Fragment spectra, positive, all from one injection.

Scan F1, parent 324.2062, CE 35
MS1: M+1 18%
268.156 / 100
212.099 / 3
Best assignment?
Best ion formula, uncertain: C20H26N3O+. This scan alone may not settle the call. tR 8.9 min.

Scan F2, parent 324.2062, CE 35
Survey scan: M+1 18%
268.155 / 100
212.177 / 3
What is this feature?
Best ion formula, uncertain: C20H26N3O+. This scan alone may not settle the call. tR 8.9 min.

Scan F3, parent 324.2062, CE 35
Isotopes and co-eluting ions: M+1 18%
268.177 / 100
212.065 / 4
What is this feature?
Best ion formula, uncertain: C20H26N3O+. This scan alone may not settle the call. Some main peaks are unassigned, so the spectrum may be mixed. tR 9.0 min.

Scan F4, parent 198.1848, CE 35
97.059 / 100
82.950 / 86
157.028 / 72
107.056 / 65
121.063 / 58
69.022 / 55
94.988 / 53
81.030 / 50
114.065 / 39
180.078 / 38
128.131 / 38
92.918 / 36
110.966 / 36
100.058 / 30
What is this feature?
Best ion formula, uncertain: C12H24NO+. Some main peaks are unassigned, so the spectrum may be mixed. tR 9.0 min.

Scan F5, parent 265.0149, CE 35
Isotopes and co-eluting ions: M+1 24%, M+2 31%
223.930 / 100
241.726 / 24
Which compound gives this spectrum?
Likely inorganic or metal-containing ion. This scan alone may not settle the call. tR 9.2 min.

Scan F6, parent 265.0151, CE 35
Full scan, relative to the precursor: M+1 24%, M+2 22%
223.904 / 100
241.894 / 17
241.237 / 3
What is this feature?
Likely inorganic or metal-containing ion. This scan alone may not settle the call. tR 9.3 min.

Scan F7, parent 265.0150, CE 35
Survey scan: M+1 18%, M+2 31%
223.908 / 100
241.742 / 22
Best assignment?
Likely inorganic or metal-containing ion. tR 9.3 min.

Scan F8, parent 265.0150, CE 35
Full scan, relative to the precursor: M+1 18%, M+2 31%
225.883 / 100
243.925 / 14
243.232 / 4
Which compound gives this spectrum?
Likely inorganic or metal-containing ion. This scan alone may not settle the call. tR 9.3 min.

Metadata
Listed for the study as a whole: Petroselinum crispum, blank sample
MS platform: LTQ-FT (Thermo Fisher Scientific)
Run details: cultivar: Paramount; treatment: cultivation shelf grown, 34S labeled; organism: Petroselinum crispum; tissue: shoot
Study: LC-MS analysis of parsley
Repository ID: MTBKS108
